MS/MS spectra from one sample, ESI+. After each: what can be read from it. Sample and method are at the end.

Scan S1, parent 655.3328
m/z 84.081, 157 C5H10N+ / 119.049, 192 C8H7O+ / 153.102, 205 C8H13N2O+ / 155.118, 209 C8H15N2O+ / 265.086, 1000 C17H13O3+ / 266.089, 196 / 419.197, 136 C25H27N2O4+ / 448.224, 146 C26H30N3O4+ / 462.239, 296 C27H32N3O4+ / 493.282, 141 C28H37N4O4+ / 535.292, 173 / 612.293, 132 C32H42N3O9+ (loss of C2H5N) / 619.313, 152 C34H43N4O7+ (loss of 2 H2O) / 655.334, 496 C34H47N4O9+ precursor.
What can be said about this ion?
Ion formula probably C34H47N4O9+. Observed at 134 s.

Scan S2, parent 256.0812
m/z 113.060, 209 C6H9O2+ / 123.117, 77 / 153.044, 44 / 168.066, 1000 C8H10NO3+ (loss of C3H4O3) / 169.052, 74 / 169.071, 100 / 185.081, 65 C9H13O4+ (loss of C2HNO2) / 256.081, 130 C11H14NO6+ precursor.
What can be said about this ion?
Ion C11H14NO6+, likely [M+H]+ of C11H13NO6; structure open. This scan alone may not settle the call. Observed at 135 s.

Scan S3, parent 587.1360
m/z 149.062, 283 / 177.055, 227 C10H9O3+ / 181.086, 211 C10H13O3+ / 191.070, 153 C11H11O3+ / 209.081, 873 C11H13O4+ / 210.088, 206 C11H14O4+• / 287.055, 159 C15H11O6+ / 467.097, 161 / 479.096, 181 / 533.117, 128 / 551.117, 170 / 569.127, 1000 C26H26NaO13+ (loss of H2O) / 570.131, 283 / 587.137, 821 C26H28NaO14+ precursor.
Annotation?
Likely Apigenin 6-C-glucoside 8-C-arabinoside, O=c1cc(-c2ccc(O)cc2)oc2c(C3OC(CO)C(O)C3O)c(O)c(C3OC(CO)C(O)C(O)C3O)c(O)c12 or a close isomer (C26H28O14, [M+Na]+). Observed at 135 s.
Ranked candidates for C26H28O14 [M+Na]+: Schaftoside, O=c1cc(-c2ccc(O)cc2)oc2c(C3OCC(O)C(O)C3O)c(O)c(C3OC(CO)C(O)C(O)C3O)c(O)c12 (0.08); Isoschaftoside, O=c1cc(-c2ccc(O)cc2)oc2c(C3OC(CO)C(O)C(O)C3O)c(O)c(C3OCC(O)C(O)C3O)c(O)c12 (0.08); Apigenin 6-C-glucoside 8-C-arabinoside, O=c1cc(-c2ccc(O)cc2)oc2c(C3OC(CO)C(O)C3O)c(O)c(C3OC(CO)C(O)C(O)C3O)c(O)c12 (0.07); COc1ccc(-c2cc(=O)c3c(O)c(C4OCC(O)C(O)C4O)c(O)c(C4OCC(O)C(O)C4O)c3o2)cc1O (0.03); other (0.74)

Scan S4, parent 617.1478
m/z 85.029, 56 C4H5O2+ / 257.045, 139 C14H9O5+ / 285.044, 49 C6H14NaO11+ / 321.037, 94 C16H10NaO6+ / 329.065, 80 C17H13O7+ / 351.048, 86 C17H12NaO7+ / 381.058, 96 C18H14NaO8+ / 435.068, 83 C21H16NaO9+ / 453.080, 625 C21H18NaO10+ / 454.083, 183 / 471.090, 729 C21H20NaO11+ / 472.093, 175 / 599.139, 64 C27H28NaO14+ (loss of H2O) / 617.148, 1000 C27H30NaO15+ precursor.
Which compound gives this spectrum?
Likely 2''-O-rhamnosylisoorietin, CC1OC(OC2C(c3c(O)cc4oc(-c5ccc(O)c(O)c5)cc(=O)c4c3O)OC(CO)C(O)C2O)C(O)C(O)C1O or a close isomer (C27H30O15, [M+Na]+). Observed at 136 s.

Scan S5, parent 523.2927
m/z 98.097, 126 C6H12N+ / 100.076, 72 C5H10NO+ / 133.030, 75 / 134.073, 128 C9H10O+• / 135.081, 74 C9H11O+ / 155.118, 224 C8H15N2O+ / 161.024, 133 C9H5O3+ / 217.086, 69 C13H13O3+ / 229.202, 116 C11H25N4O+ / 277.086, 133 C18H13O3+ / 281.080, 243 C17H13O4+ / 295.096, 153 C18H15O4+ / 363.192, 214 C19H27N2O5+ / 523.292, 1000 C29H39N4O5+ precursor.
Which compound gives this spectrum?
Ion C29H39N4O5+, likely [M+H]+ of C29H38N4O5; structure open. This scan alone may not settle the call. Observed at 137 s.
Ranked candidates for C29H38N4O5 [M+H]+: Ephedradine B, COc1cc(C2Oc3ccc4cc3C2C(=O)N2CCCCNCCCNC4CC(O)=NCCC2)ccc1O (0.09); COc1cc2cc3c1OC(c1ccc(O)cc1)C3C(=O)N1CCCCNCCCNC2CC(=O)NCCC1 (0.05); COc1ccc(C2Oc3c(O)cc4cc3C2C(=O)N2CCCCNCCCNC4CC(=O)NCCC2)cc1 (in silico) (0.04); other (0.82)

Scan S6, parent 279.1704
m/z 86.097, 1000 C5H12N+ / 87.101, 62 / 120.081, 347 C8H10N+ / 166.086, 135 C9H12NO2+ / 228.022, 78 / 263.175, 74 / 279.171, 60 C15H23N2O3+ precursor.
Best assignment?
[M+H]+ of C15H22N2O3; a weak lead is H-Leu-Phe-OH, CC(C)CC(N)C(=O)NC(Cc1ccccc1)C(=O)O or something close to it. Likely class: Carboxylic acids and derivatives. Observed at 137 s.
Ranked candidates for C15H22N2O3 [M+H]+: H-Leu-Phe-OH, CC(C)CC(N)C(=O)NC(Cc1ccccc1)C(=O)O (0.51); H-Ile-Phe, CCC(C)C(N)C(=O)NC(Cc1ccccc1)C(=O)O (0.06); other (0.43)

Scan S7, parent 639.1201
m/z 81.034, 60 C5H5O+ / 97.029, 57 C5H5O2+ / 109.028, 137 C6H5O2+ / 127.039, 258 C6H7O3+ / 137.023, 1000 C7H5O3+ / 138.027, 81 / 179.034, 101 C9H7O4+ / 287.054, 188 C15H11O6+ / 305.065, 302 C15H13O7+ / 306.069, 48.
Which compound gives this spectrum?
Ion formula probably C27H27O18+. Observed at 137 s.

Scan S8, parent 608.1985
m/z 85.029, 124 C4H5O2+ / 86.060, 193 C4H8NO+ / 299.054, 239 C16H11O6+ / 314.065, 1000 C16H12NO6+ / 315.070, 195 / 327.050, 206 C17H11O7+ / 329.065, 199 C17H13O7+ / 345.061, 84 C17H13O8+ / 368.077, 264 C19H14NO7+ / 395.076, 146 / 413.087, 337 C21H17O9+ / 414.090, 94 / 430.113, 272 C21H20NO9+ / 576.171, 78 C27H30NO13+ (loss of CH4O).
What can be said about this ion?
Ion formula probably C28H34NO14+. This scan alone may not settle the call. Observed at 138 s.

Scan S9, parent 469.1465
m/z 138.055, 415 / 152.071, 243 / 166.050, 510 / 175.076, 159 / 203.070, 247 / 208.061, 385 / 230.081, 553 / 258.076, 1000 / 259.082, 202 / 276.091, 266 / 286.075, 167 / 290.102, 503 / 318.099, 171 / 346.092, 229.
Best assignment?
Ranked ion formulas (unconfirmed): C20H25N2O11+ (97% of fragment height); C21H29N2O6S2+ (100% of fragment height). Fragments with one fitting formula: 152.071 C8H10NO2+, 138.055 C7H8NO2+. Observed at 138 s.

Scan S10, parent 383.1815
m/z 85.029, 90 C4H5O2+ / 87.055, 193 C3H7N2O+ / 102.091, 80 C5H12NO+ / 127.039, 78 C6H7O3+ / 133.061, 1000 C4H9N2O3+ / 134.065, 54 / 136.040, 71 C7H6NO2+ / 175.112, 44 C12H15O+ / 179.070, 309 C10H11O3+ / 201.091, 83 C13H13O2+ / 203.107, 54 C13H15O2+ / 219.102, 86 C13H15O3+ / 221.117, 670 C13H17O3+ / 222.121, 113.
What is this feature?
Ion formula probably C18H27N2O7+. Another ion of the same compound would help confirm this. Observed at 139 s.

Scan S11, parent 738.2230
m/z 85.029, 177 C4H5O2+ / 212.092, 361 C10H14NO4+ / 216.087, 149 C9H14NO5+ / 230.102, 1000 C10H16NO5+ / 299.055, 315 C16H11O6+ / 313.033, 143 C16H9O7+ / 314.066, 119 C16H12NO6+ / 315.055, 208 C9H15O12+ / 327.050, 229 C17H11O7+ / 329.065, 235 C17H13O7+ / 368.078, 149 C19H14NO7+ / 395.085, 123 / 413.087, 213 C21H17O9+ / 574.154, 132 C27H28NO13+.
Annotation?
Ion C33H40NO18+, likely [M+H]+ of C33H39NO18; structure open. Observed at 139 s.

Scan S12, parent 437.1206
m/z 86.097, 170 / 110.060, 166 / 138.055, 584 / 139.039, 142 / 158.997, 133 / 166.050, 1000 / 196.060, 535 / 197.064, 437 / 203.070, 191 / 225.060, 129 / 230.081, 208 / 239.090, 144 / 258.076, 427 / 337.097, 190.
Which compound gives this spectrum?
Ranked ion formulas (unconfirmed): C20H25N2O5S2+ (93% of fragment height). Fragments with one fitting formula: 139.039 C7H7O3+, 138.055 C7H8NO2+, 110.060 C6H8NO+, 86.097 C5H12N+. Possible markers: 86.097 (leucine or isoleucine immonium). Observed at 139 s.

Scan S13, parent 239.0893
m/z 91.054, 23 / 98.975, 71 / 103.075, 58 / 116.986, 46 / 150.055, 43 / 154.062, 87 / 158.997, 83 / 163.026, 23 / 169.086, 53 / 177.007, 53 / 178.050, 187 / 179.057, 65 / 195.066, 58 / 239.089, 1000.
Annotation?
Ion formula C10H16NaO5+; adduct and structure open. Another ion of the same compound would help confirm this. Observed at 140 s.

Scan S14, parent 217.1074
m/z 83.049, 167 C5H7O+ / 89.060, 111 C4H9O2+ / 98.975, 93 / 101.060, 162 C5H9O2+ / 111.044, 627 C6H7O2+ / 129.055, 217 C6H9O3+ (loss of C4H8O2) / 155.070, 1000 C8H11O3+ (loss of C2H6O2) / 156.074, 111 / 158.997, 74 / 173.081, 919 C8H13O4+ (loss of C2H4O) / 174.084, 95 / 178.050, 206 / 199.096, 107 C10H15O4+ (loss of H2O) / 217.107, 727 C10H17O5+ precursor.
Which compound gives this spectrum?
[M+H]+ of C10H16O5; best candidate, uncertain: Lactone G (AA-DEG), O=C1CCCCC(=O)OCCOCCO1. Observed at 140 s.
Ranked candidates for C10H16O5 [M+H]+: Lactone G (AA-DEG), O=C1CCCCC(=O)OCCOCCO1 (0.61); other (0.39)

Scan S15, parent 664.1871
m/z 156.066, 427 C7H10NO3+ / 174.076, 401 C7H12NO4+ / 287.055, 98 C15H11O6+ / 299.054, 454 C16H11O6+ / 300.058, 90 / 315.049, 142 C16H11O7+ / 327.050, 235 C17H11O7+ / 329.065, 1000 C17H13O7+ / 330.069, 232 / 345.061, 90 C17H13O8+ / 402.082, 109 C19H16NO9+ / 413.087, 191 C21H17O9+ / 456.092, 156 C22H18NO10+ / 518.129, 160 C24H24NO12+.
Best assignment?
Ion C30H34NO16+, likely [M+H]+ of C30H33NO16; structure open. Observed at 140 s.

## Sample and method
Species: Zea mays with Bacillus subtilis
MS platform: Q-Exactive
Preparation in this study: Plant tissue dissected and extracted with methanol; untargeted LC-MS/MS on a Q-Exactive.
Extract: methanol
Material: corn plant tissue
Treatment: Bacillus subtilis inoculation
Project: Corn-Bacillus Interaction V
Tags: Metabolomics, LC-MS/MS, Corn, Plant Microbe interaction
